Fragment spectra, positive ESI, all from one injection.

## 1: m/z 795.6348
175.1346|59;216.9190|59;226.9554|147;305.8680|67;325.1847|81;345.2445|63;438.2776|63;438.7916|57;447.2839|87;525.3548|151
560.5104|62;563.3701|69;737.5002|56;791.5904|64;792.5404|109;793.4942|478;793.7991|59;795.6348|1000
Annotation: Unknown. RT = 10.5 min

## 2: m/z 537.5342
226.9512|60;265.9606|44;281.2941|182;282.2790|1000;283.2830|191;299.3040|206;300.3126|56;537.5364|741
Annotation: [M+H]+ of C34H68N2O2; a weak lead is N-[2-(hexadecanoylamino)ethyl]hexadecanamide, CCCCCCCCCCCCCCCC(=O)NCCNC(=O)CCCCCCCCCCCCCCC or something close to it. This scan alone may not settle the call. Estimated probability 0.70. RT = 10.5 min.
Structure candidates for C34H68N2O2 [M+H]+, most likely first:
- 70% N-[2-(hexadecanoylamino)ethyl]hexadecanamide, CCCCCCCCCCCCCCCC(=O)NCCNC(=O)CCCCCCCCCCCCCCC
- 30% something else
Assigned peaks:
- 281.2941: C18H37N2+
- 282.2790: C18H36NO+
- 299.3040: C18H39N2O+
- 537.5364: C34H69N2O2+ precursor

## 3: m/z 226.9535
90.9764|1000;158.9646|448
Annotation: Likely salt cluster ion: C3HO4F3Na3+. Estimated probability 0.97. RT = 10.5 min

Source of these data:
Organism or sample type: Homo sapiens
Acquired on: maXis
Preparation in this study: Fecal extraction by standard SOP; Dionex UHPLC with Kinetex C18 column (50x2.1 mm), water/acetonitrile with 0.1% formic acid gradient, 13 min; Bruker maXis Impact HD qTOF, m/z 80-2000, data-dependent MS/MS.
Run details: material: feces
Data set: Danone fermentation study
Keywords: fecal, fermentation, fermented foods
